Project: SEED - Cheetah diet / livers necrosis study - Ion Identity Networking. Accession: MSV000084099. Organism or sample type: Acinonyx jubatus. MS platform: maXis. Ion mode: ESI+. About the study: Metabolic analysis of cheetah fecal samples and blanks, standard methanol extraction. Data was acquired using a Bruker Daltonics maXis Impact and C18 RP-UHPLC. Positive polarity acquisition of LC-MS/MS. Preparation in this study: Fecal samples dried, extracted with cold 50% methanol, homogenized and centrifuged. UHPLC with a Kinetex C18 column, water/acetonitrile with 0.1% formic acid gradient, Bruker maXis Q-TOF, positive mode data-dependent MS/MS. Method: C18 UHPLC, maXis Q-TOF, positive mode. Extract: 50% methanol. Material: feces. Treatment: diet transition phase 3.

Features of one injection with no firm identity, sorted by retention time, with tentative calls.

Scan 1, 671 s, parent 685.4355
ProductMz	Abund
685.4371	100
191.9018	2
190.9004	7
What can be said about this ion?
The ion is C42H63NaO4P+. Another ion of the same compound would help confirm this.

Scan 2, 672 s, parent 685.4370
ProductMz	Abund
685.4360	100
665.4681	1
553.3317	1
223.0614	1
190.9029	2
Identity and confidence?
Best ion formula, uncertain: C42H63NaO4P+. Another ion of the same compound would help confirm this.

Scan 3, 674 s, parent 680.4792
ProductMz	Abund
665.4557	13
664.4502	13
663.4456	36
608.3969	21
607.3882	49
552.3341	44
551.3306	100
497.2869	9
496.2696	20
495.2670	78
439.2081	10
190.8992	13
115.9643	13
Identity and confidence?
[M+NH4]+ of C42H63O4P, probably Tris(2,4-di-tert-butylphenyl)phosphate, CC(C)(C)c1ccc(OP(=O)(Oc2ccc(C(C)(C)C)cc2C(C)(C)C)Oc2ccc(C(C)(C)C)cc2C(C)(C)C)c(C(C)(C)C)c1.

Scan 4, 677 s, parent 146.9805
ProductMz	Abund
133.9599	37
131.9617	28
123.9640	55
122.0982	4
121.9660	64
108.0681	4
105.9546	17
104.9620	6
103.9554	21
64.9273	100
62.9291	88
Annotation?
Reads as inorganic or metal-containing ion. (p = 0.80)

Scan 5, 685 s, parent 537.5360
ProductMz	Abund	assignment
300.3098	3
299.3058	19	C18H39N2O+
283.2834	22
282.2802	100	C18H36NO+
281.2959	17	C18H37N2+
What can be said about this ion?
[M+H]+ of C34H68N2O2; a weak lead is N-[2-(hexadecanoylamino)ethyl]hexadecanamide, CCCCCCCCCCCCCCCC(=O)NCCNC(=O)CCCCCCCCCCCCCCC or something close to it. Class: Fatty Acyls. (p = 0.68).
Chance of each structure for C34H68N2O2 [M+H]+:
  N-[2-(hexadecanoylamino)ethyl]hexadecanamide, CCCCCCCCCCCCCCCC(=O)NCCNC(=O)CCCCCCCCCCCCCCC: 0.68
  not listed: 0.32

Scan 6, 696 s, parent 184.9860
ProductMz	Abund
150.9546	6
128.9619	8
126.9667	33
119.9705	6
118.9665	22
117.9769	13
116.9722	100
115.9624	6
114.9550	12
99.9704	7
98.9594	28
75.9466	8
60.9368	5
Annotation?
Reads as inorganic or metal-containing ion. (p = 0.80)

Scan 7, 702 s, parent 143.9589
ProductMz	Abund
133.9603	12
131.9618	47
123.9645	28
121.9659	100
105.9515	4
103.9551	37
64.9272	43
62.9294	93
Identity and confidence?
Reads as inorganic or metal-containing ion. (p = 0.80)

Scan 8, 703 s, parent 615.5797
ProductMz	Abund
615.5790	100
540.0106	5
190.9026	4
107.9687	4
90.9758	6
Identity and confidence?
Reads as inorganic or metal-containing ion. (p = 0.65)

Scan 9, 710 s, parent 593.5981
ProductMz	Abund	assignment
593.5965	3	precursor
590.4207	3
328.3434	7
327.3375	38	C20H43N2O+
311.3126	18
310.3103	100	C20H40NO+
309.3269	20	C20H41N2+
What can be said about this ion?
[M+H]+ of C38H76N2O2; probably CCCCCCCCCCCCCCCCCC(=O)NCCNC(=O)CCCCCCCCCCCCCCCCC or a near isomer. Class: Fatty Acyls. (p = 0.75).
Chance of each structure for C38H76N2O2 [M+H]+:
  CCCCCCCCCCCCCCCCCC(=O)NCCNC(=O)CCCCCCCCCCCCCCCCC: 0.75
  not listed: 0.25

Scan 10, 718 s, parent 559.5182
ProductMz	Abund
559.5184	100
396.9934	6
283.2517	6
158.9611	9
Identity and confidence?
Reads as inorganic or metal-containing ion. This scan alone may not settle the call. (p = 0.78)

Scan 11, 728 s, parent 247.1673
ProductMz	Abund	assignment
172.9886	8
165.1147	8
164.9913	7
162.9931	15
149.0938	3
148.0867	23	C8H10N3+
136.0868	5	C7H10N3+
124.0870	100	C6H10N3+
107.0611	7	C6H7N2+
83.0591	4
What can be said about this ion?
Best ion formula, uncertain: C12H19N6+. Another ion of the same compound would help confirm this. (p = 0.70)

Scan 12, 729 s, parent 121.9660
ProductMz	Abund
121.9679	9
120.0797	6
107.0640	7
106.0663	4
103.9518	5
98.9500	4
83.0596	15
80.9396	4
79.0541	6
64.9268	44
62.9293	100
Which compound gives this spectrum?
Reads as inorganic or metal-containing ion. (p = 0.80)

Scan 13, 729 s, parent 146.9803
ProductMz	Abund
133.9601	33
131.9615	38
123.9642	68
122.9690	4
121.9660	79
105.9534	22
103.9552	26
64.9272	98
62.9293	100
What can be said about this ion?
Reads as inorganic or metal-containing ion. (p = 0.80)

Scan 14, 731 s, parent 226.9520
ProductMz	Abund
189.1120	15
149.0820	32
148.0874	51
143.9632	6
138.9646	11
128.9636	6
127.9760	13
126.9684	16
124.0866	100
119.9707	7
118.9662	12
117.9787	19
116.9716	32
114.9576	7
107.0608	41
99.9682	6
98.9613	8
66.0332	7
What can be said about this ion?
Reads as inorganic or metal-containing ion. This scan alone may not settle the call. (p = 0.77)

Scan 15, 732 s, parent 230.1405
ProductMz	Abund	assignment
230.1408	100	precursor
189.1129	11	C10H13N4+
172.0876	8	C10H10N3+
150.0840	3
149.0833	26	C7H9N4+
148.0864	32	C8H10N3+
128.9613	10
125.0896	6
124.0871	61	C6H10N3+
120.9655	4
119.9732	7
118.9683	14
117.9598	3
116.9502	4
107.0601	23	C6H7N2+
101.9638	2
100.9562	2
82.0639	3
Which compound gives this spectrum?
Best ion formula, uncertain: C12H16N5+. This scan alone may not settle the call. (p = 0.81)

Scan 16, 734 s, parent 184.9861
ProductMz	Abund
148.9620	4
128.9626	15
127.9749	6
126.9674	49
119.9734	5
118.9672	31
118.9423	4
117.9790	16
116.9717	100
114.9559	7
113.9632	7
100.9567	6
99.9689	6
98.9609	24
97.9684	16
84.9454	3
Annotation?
Reads as inorganic or metal-containing ion. (p = 0.80)

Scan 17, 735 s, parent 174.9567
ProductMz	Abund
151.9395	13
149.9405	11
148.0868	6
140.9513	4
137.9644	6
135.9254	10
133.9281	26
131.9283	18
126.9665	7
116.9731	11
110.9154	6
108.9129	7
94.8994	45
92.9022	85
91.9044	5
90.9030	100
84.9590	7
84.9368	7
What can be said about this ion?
Reads as inorganic or metal-containing ion. (p = 0.80)

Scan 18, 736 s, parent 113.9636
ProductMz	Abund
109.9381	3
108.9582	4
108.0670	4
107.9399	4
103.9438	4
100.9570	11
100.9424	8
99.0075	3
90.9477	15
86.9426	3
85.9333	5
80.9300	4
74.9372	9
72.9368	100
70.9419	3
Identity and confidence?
Reads as inorganic or metal-containing ion. (p = 0.80)

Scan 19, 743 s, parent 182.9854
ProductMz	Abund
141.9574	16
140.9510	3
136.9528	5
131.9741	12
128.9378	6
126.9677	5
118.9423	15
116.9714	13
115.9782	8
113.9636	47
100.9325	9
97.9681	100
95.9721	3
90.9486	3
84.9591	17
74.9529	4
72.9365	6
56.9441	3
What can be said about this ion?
Reads as inorganic or metal-containing ion. (p = 0.80)
